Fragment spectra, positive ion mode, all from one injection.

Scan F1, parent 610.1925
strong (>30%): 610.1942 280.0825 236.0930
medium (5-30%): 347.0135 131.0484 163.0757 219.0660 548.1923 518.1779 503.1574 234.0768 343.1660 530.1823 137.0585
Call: Formula: undetermined. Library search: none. Retention time: 226 s.

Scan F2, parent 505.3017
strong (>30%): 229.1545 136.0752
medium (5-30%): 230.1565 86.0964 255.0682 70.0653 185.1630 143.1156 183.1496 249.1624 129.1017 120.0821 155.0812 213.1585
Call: Tentatively CCC(C)C(NC(=O)C1CCCN1C(=O)C(NC(=O)C(N)Cc1ccc(O)cc1)C(C)CC)C(=O)O or a related isomer (C26H40N4O6, [M+H]+). Retention time: 209 s.
Peak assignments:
m/z 70.0653 C4H8N+
m/z 86.0964 C5H12N+
m/z 129.1017 C6H13N2O+
m/z 136.0752 C8H10NO+
m/z 155.0812 C7H11N2O2+
m/z 183.1496 C10H19N2O+
m/z 229.1545 C11H21N2O3+

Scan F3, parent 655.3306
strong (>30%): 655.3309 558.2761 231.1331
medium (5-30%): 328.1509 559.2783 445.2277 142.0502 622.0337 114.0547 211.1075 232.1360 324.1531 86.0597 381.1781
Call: Likely formula C29H46N6O11 ([M+H]+, ion C29H47N6O11+). Class: Carboxylic acids and derivatives. Retention time: 68 s.
Peak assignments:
m/z 86.0597 C4H8NO+
m/z 114.0547 C5H8NO2+
m/z 142.0502 C6H8NO3+
m/z 211.1075 C10H15N2O3+
m/z 328.1509 C14H22N3O6+
m/z 381.1781 C17H25N4O6+
m/z 655.3309 precursor
Candidates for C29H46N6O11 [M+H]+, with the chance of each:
CC(C)C(NC(=O)C1CC(O)CN1C(=O)C(NC(=O)C1CC(O)CN1C(=O)C1CC(O)CN1C(=O)C1CCCN1)C(C)O)C(=O)O (in silico) 0.16
something else 0.84

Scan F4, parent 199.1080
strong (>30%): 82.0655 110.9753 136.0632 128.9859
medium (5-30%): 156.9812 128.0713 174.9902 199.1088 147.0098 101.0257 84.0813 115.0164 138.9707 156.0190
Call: The ion is C9H15N2O3+. This ion alone may not settle the call. Retention time: 20 s.

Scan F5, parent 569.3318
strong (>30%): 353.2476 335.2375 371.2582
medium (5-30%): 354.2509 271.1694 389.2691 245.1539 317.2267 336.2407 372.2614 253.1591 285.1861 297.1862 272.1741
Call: Likely formula C30H48O10 ([M+H]+, ion C30H49O10+). Some main peaks are unassigned, so the spectrum may be mixed. Retention time: 270 s.

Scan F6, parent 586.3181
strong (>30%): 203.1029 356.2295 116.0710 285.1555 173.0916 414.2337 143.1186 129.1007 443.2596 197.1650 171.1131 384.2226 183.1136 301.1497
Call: Likely formula C25H43N7O9 ([M+H]+, ion C25H44N7O9+). Retention time: 179 s.
Peak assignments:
m/z 116.0710 C5H10NO2+
m/z 143.1186 C7H15N2O+
m/z 171.1131 C8H15N2O2+
m/z 173.0916 C7H13N2O3+
m/z 183.1136 C9H15N2O2+
m/z 197.1650 C11H21N2O+
m/z 203.1029 C8H15N2O4+
m/z 301.1497 C11H25O9+
m/z 384.2226 C16H34NO9+

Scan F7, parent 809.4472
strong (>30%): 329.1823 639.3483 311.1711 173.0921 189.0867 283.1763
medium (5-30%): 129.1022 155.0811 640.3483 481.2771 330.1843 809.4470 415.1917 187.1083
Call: Low-mass fragments fit 173.0921 C7H13N2O3+, 129.1022 C6H13N2O+. Formula: undetermined. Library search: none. Retention time: 190 s.

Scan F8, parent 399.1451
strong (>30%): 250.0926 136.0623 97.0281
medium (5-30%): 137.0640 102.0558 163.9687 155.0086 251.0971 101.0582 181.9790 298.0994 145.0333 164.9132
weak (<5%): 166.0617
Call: The ion is C15H23N6O5S+. Class: 5'-deoxyribonucleosides. Retention time: 16 s.
Peak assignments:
m/z 97.0281 C5H5O2+
m/z 102.0558 C4H8NO2+
m/z 136.0623 C5H6N5+
m/z 155.0086 C5H3N2O4+
m/z 166.0617 C7H8N3O2+

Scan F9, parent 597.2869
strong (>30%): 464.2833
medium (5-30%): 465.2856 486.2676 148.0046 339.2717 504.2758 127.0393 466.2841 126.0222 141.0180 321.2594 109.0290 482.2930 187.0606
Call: The ion is C26H49N2O9S2+. Retention time: 267 s.

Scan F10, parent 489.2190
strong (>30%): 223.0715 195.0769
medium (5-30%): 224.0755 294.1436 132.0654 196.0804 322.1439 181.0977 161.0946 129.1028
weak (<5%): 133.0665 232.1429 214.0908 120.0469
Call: Low-mass fragments fit 132.0654 C5H10NO3+, 129.1028 C6H13N2O+. Formula candidates: C20H33N4O10+ 0.14. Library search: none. Retention time: 28 s.

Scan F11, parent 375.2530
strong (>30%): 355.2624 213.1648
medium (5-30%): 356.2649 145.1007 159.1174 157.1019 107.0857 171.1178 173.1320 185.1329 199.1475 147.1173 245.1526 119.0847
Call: The ion is C23H35O4+. Class: Steroids and steroid derivatives. Retention time: 276 s.
Peak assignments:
m/z 107.0857 C8H11+
m/z 145.1007 C11H13+
m/z 147.1173 C11H15+
m/z 157.1019 C12H13+
m/z 159.1174 C12H15+
m/z 171.1178 C13H15+
m/z 173.1320 C13H17+
m/z 185.1329 C14H17+
m/z 213.1648 C16H21+
Candidates, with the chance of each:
CC(CC(=O)O)C1C(O)CC2C3C(O)CC4CC(O)CCC4(C)C3CC(O)C21C as [M+H-2H2O]+ (in silico) 0.08
CC(CC(=O)O)C1CCC2C3C(O)CC4CC(=O)CCC4(C)C3CC(O)C12C as [M+H-H2O]+ 0.07
CC(CC(=O)O)C1CCC2C3C(O)CC4CC(O)CC(O)C4(C)C3CC(O)C12C as [M+H-2H2O]+ (in silico) 0.06
something else 0.79

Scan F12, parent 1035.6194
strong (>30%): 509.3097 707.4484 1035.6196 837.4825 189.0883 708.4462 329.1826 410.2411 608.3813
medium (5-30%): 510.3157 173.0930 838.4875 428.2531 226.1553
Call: Ion formula probably C48H83N12O13+. Retention time: 222 s.
Peak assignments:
m/z 173.0930 C7H13N2O3+
m/z 226.1553 C11H20N3O2+
m/z 329.1826 C14H25N4O5+
m/z 428.2531 C20H30N9O2+
m/z 1035.6196 precursor

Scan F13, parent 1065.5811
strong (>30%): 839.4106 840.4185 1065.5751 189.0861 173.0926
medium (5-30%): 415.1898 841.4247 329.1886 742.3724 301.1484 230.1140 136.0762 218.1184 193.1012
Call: Low-mass fragments fit 173.0926 C7H13N2O3+, 136.0762 C8H10NO+. Formula: undetermined. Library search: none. Retention time: 211 s.

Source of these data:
Sample origin: Acinonyx jubatus
Acquired on: maXis
Run details: material: feces; health: unhealthy; treatment: original diet (Special Beef); method: C18 positive ESI maXis
Data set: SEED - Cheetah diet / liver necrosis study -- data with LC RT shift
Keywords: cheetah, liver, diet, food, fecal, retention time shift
